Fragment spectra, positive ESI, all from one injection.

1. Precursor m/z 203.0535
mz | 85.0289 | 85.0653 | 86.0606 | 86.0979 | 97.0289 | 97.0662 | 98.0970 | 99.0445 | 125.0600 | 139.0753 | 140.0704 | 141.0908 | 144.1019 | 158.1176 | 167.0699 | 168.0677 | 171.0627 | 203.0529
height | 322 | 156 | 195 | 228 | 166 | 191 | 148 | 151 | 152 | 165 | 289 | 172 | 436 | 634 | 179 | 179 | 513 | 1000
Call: By mass alone: 125.0600 C7H9O2+, 99.0445 C5H7O2+, 97.0289 C5H5O2+. Observed at 0.5 min.

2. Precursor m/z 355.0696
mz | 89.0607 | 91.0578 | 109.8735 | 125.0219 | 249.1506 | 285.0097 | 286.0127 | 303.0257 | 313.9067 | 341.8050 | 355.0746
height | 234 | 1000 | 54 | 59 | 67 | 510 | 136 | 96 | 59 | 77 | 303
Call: Likely siloxane background ion. A better scan would help confirm this. Observed at 0.5 min.

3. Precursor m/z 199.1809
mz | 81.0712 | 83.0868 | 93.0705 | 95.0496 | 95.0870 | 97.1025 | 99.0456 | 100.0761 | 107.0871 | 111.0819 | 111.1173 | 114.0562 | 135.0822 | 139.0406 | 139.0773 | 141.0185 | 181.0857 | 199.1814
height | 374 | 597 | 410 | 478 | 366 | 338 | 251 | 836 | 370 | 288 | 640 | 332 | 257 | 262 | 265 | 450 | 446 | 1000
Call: Best ion formula, uncertain: C11H23N2O+. Another ion of the same compound would help confirm this. Observed at 0.3 min.

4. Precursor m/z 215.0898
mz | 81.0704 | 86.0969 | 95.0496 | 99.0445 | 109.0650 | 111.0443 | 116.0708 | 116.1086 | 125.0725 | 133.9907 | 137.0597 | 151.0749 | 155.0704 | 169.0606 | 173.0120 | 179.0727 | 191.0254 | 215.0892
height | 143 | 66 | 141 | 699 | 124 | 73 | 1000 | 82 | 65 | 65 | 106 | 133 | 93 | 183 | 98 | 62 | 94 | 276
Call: Best ion formula, uncertain: C8H16NaO5+. The call may need more than this one scan. Observed at 0.5 min.

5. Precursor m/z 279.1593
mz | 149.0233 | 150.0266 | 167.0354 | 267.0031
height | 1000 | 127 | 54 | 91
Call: [M+H]+ of C16H22O4; a weak lead is Dibutyl phthalate, CCCCOC(=O)c1ccccc1C(=O)OCCCC or something close to it. Likely class: Benzene and substituted derivatives. A better scan would help confirm this. Observed at 0.4 min.
Peak formulas, by exact mass: m/z 149.0233 C8H5O3+
Ranked candidates for C16H22O4 [M+H]+: Dibutyl phthalate, CCCCOC(=O)c1ccccc1C(=O)OCCCC (58%); Diisobutyl phthalate, CC(C)COC(=O)c1ccccc1C(=O)OCC(C)C (10%); other (32%)

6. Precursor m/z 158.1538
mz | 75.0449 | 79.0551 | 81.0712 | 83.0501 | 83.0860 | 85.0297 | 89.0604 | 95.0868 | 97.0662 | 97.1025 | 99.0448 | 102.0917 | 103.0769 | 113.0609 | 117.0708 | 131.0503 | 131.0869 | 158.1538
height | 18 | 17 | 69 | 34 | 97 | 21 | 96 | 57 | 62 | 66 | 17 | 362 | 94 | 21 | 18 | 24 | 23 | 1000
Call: C9H20NO+; most likely C9H19NO as [M+H]+. No structure assigned. Observed at 0.3 min.
Peak formulas, by exact mass: m/z 158.1538 precursor; m/z 102.0917 C5H12NO+ (C4H8 lost); m/z 83.0860 C6H11+ (C3H9NO lost); m/z 83.0501 C5H7O+ (C4H13N lost); m/z 79.0551 C6H7+ (C3H13NO lost)

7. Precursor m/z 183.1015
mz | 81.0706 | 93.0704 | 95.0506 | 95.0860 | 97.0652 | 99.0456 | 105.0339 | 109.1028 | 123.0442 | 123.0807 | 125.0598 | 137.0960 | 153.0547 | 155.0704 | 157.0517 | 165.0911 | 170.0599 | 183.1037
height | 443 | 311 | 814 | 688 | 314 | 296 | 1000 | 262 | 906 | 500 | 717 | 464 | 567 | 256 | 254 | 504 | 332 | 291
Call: C10H15O3+; most likely C10H14O3 as [M+H]+. No structure assigned. Observed at 0.2 min.
Peak formulas, by exact mass: m/z 183.1037 precursor; m/z 165.0911 C10H13O2+ (H2O lost); m/z 155.0704 C8H11O3+ (C2H4 lost); m/z 153.0547 C8H9O3+ (C2H6 lost); m/z 137.0960 C9H13O+ (CH2O2 lost); m/z 125.0598 C7H9O2+ (C3H6O lost); m/z 123.0442 C7H7O2+ (C3H8O lost); m/z 105.0339 C7H5O+ (C3H10O2 lost); m/z 97.0652 C6H9O+ (C4H6O2 lost); m/z 95.0860 C7H11+ (C3H4O3 lost); m/z 93.0704 C7H9+ (C3H6O3 lost); m/z 81.0706 C6H9+

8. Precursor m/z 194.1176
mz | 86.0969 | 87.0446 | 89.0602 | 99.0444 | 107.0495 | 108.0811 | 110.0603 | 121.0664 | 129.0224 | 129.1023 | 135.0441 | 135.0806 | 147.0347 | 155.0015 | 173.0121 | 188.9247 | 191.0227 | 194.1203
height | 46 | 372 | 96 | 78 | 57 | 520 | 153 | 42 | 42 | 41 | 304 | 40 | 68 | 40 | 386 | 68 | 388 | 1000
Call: Neutral losses: C3H9N to 135.0441. By mass alone: 110.0603 C6H8NO+, 108.0811 C7H10N+, 107.0495 C7H7O+, 99.0444 C5H7O2+, 89.0602 C4H9O2+, 87.0446 C4H7O2+, 86.0969 C5H12N+. Possible markers: 89.0602 (polyethylene glycol unit). Observed at 0.5 min.

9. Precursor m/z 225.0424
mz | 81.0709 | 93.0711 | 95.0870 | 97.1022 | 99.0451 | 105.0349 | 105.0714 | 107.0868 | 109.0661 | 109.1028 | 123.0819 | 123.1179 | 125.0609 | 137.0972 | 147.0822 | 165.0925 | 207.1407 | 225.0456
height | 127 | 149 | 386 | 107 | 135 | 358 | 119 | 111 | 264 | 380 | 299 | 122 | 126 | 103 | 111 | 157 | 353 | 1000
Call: By mass alone: 99.0451 C5H7O2+, 81.0709 C6H9+. Observed at 0.3 min.

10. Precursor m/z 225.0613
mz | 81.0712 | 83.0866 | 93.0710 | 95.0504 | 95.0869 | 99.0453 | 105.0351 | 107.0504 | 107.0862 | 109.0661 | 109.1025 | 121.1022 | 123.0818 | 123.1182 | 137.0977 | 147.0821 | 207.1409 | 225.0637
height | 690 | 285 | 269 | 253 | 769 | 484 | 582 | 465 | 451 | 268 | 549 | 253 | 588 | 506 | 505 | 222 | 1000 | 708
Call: No annotation. Observed at 0.5 min.

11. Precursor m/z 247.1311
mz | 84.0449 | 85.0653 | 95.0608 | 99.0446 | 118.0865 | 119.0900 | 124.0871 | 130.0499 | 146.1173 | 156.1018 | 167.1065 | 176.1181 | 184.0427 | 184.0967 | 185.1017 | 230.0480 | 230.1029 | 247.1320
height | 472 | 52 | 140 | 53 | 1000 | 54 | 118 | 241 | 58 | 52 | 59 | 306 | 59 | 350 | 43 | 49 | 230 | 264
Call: By mass alone: 99.0446 C5H7O2+, 95.0608 C5H7N2+, 85.0653 C5H9O+, 84.0449 C4H6NO+. Possible markers: 84.0449 (glutamate or glutamine fragment). Observed at 0.5 min.

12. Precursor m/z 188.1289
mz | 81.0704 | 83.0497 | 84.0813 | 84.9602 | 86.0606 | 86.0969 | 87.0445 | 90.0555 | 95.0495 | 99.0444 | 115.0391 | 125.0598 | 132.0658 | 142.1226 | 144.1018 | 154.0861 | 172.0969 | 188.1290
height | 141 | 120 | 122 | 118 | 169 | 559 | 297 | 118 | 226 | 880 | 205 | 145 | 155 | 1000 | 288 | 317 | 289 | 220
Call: C9H18NO3+; most likely C9H17NO3 as [M+H]+. No structure assigned. Observed at 0.6 min.
Peak formulas, by exact mass: m/z 188.1290 precursor; m/z 172.0969 C8H14NO3+ (CH4 lost); m/z 154.0861 C8H12NO2+ (CH6O lost); m/z 144.1018 C7H14NO2+ (C2H4O lost); m/z 142.1226 C8H16NO+ (CH2O2 lost); m/z 132.0658 C5H10NO3+ (C4H8 lost); m/z 125.0598 C7H9O2+ (C2H9NO lost); m/z 115.0391 C5H7O3+ (C4H11N lost); m/z 99.0444 C5H7O2+ (C4H11NO lost); m/z 95.0495 C6H7O+ (C3H11NO2 lost); m/z 90.0555 C3H8NO2+ (C6H10O lost); m/z 87.0445 C4H7O2+; m/z 86.0969 C5H12N+; m/z 86.0606 C4H8NO+; m/z 84.0813 C5H10N+; m/z 83.0497 C5H7O+; m/z 81.0704 C6H9+

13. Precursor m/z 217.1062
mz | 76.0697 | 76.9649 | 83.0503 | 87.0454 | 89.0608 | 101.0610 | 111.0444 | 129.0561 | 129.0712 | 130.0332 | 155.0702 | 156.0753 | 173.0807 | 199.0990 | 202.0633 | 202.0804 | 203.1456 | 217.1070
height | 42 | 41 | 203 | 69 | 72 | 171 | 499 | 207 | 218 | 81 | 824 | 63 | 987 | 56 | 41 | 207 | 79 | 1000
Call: Best ion formula, uncertain: C9H14N4NaO+. The call may need more than this one scan. Observed at 0.2 min.

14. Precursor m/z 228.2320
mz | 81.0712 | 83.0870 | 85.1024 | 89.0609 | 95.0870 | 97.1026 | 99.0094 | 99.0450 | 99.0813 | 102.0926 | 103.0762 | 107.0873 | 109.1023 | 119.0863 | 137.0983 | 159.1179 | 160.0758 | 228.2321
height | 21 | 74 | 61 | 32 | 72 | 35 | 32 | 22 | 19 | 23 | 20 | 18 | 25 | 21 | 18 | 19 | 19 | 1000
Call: Best ion formula, uncertain: C14H30NO+. Observed at 0.2 min.

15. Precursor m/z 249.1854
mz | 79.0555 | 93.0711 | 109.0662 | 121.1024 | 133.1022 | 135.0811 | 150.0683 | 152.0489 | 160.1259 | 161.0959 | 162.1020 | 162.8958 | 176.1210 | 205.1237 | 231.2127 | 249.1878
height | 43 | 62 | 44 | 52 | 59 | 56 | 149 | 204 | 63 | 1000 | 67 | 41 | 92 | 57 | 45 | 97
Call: C16H25O2+; most likely C16H24O2 as [M+H]+. No structure assigned. A better scan would help confirm this. Observed at 0.4 min.
Peak formulas, by exact mass: m/z 249.1878 precursor; m/z 205.1237 C13H17O2+ (C3H8 lost); m/z 161.0959 C11H13O+ (C5H12O lost); m/z 150.0683 C9H10O2+•; m/z 135.0811 C9H11O+; m/z 133.1022 C10H13+

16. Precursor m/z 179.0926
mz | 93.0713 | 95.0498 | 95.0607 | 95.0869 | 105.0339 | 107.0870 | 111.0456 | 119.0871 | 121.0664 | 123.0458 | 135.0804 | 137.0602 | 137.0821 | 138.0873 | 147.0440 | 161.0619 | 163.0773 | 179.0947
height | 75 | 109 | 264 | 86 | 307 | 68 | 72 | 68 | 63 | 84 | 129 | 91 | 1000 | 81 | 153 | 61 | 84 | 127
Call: Best ion formula, uncertain: C8H11N4O+. A better scan would help confirm this. Observed at 0.1 min.
Peak formulas, by exact mass: m/z 179.0947 precursor; m/z 137.0821 C6H9N4+ (C2H2O lost); m/z 95.0607 C5H7N2+ (C3H4N2O lost); m/z 95.0498 C6H7O+ (C2H4N4 lost)

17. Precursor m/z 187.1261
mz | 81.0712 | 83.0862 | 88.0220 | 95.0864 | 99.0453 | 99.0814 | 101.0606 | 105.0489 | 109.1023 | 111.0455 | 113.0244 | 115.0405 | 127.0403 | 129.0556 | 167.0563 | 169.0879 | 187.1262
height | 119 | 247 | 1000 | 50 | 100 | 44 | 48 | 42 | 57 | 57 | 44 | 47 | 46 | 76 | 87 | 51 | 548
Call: Likely 3-cyclohexyl-1,1-dimethylthiourea, CN(C)C(=S)NC1CCCCC1 (C9H18N2S, [M+H]+). A better scan would help confirm this. Observed at 0.5 min.
Peak formulas, by exact mass: m/z 187.1262 precursor; m/z 105.0489 C3H9N2S+ (C6H10 lost); m/z 95.0864 C7H11+ (C2H8N2S lost); m/z 88.0220 C3H6NS+ (C6H13N lost); m/z 83.0862 C6H11+
Ranked candidates for C9H18N2S [M+H]+: 3-cyclohexyl-1,1-dimethylthiourea, CN(C)C(=S)NC1CCCCC1 (71%); other (29%)

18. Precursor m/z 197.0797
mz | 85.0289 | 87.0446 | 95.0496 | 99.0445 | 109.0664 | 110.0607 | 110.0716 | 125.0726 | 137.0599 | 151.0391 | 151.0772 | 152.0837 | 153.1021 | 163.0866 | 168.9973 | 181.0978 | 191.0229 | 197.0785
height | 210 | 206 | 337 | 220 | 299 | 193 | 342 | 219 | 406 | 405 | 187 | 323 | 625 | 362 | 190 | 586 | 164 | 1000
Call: Best ion formula, uncertain: C8H14NaO4+. Observed at 0.5 min.

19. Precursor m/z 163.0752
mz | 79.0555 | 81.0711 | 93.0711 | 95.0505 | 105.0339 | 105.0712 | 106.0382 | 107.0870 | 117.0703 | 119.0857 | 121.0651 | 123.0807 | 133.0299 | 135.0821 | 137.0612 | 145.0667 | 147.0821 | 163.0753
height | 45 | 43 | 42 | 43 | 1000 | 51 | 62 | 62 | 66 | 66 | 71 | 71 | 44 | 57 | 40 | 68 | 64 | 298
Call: C10H11O2+; most likely C10H10O2 as [M+H]+. No structure assigned. A better scan would help confirm this. Observed at 0.5 min.
Peak formulas, by exact mass: m/z 163.0753 precursor; m/z 121.0651 C8H9O+ (C2H2O lost); m/z 119.0857 C9H11+ (CO2 lost); m/z 117.0703 C9H9+ (CH2O2 lost); m/z 105.0339 C7H5O+ (C3H6O lost)
Ranked candidates for C10H10O2 [M+H]+: Allyl benzoate, C=CCOC(=O)c1ccccc1 (29%); Benzoylacetone, CC(=O)CC(=O)c1ccccc1 (16%); cyclopropyl benzoate, O=C(OC1CC1)c1ccccc1 (10%); other (45%)

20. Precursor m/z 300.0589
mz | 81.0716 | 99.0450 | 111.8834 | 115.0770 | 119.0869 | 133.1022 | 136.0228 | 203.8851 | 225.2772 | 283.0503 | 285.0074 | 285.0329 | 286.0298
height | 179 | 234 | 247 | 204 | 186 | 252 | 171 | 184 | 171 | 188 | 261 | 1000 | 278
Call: Likely siloxane background ion. A better scan would help confirm this. Observed at 0.3 min.

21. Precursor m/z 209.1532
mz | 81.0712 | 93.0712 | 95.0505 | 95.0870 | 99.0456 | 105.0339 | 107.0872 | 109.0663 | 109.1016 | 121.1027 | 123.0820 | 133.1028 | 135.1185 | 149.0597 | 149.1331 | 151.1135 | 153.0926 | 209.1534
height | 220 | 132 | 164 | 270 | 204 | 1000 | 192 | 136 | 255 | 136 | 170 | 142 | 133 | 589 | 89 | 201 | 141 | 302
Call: The ion is C13H21O2+. A better scan would help confirm this. Observed at 0.3 min.

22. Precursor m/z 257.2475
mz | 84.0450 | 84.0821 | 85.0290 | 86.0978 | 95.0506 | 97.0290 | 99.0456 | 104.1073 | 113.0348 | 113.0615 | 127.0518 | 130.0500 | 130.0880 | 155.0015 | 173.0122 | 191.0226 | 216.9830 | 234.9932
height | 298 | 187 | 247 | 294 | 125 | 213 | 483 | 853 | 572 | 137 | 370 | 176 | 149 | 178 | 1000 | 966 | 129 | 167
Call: Likely inorganic or metal-containing ion. A better scan would help confirm this. Observed at 0.5 min.

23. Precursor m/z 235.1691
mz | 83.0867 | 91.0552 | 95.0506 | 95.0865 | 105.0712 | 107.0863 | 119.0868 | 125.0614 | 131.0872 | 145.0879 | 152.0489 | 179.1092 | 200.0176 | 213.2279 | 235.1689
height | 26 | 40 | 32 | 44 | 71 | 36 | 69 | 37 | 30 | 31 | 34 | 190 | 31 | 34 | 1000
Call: The ion is C15H23O2+. Observed at 0.3 min.

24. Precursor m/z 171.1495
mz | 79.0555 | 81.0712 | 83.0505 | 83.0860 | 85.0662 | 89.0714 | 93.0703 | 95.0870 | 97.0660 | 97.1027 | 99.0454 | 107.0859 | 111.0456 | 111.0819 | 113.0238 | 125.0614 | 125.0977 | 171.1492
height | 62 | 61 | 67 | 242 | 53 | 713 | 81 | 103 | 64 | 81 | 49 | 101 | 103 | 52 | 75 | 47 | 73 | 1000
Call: C9H19N2O+; most likely C9H18N2O as [M+H]+. No structure assigned. Observed at 0.3 min.
Peak formulas, by exact mass: m/z 171.1492 precursor; m/z 107.0859 C8H11+ (CH8N2O lost); m/z 93.0703 C7H9+ (C2H10N2O lost); m/z 89.0714 C3H9N2O+ (C6H10 lost); m/z 83.0860 C6H11+ (C3H8N2O lost)
Ranked candidates for C9H18N2O [M+H]+: 3-Cyclohexyl-1,1-dimethylurea, CN(C)C(=O)NC1CCCCC1 (24%); 1-Cyclohexyl-3-ethylurea, CCNC(=O)NC1CCCCC1 (5%); other (71%)

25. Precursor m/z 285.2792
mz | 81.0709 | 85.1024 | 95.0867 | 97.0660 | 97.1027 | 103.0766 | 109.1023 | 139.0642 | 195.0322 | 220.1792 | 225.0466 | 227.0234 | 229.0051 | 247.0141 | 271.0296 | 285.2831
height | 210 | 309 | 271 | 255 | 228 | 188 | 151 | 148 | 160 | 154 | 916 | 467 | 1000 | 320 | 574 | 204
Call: Best ion formula, uncertain: C18H37O2+. Much of the strong signal is not assigned to this ion. Observed at 0.2 min.

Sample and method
Listed for the study as a whole: Homo sapiens, environmental samples
Instrument: Orbitrap (Q-Exactive)
Preparation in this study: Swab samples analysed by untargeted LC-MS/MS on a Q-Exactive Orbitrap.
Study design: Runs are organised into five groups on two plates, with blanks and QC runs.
Material: swab
Repository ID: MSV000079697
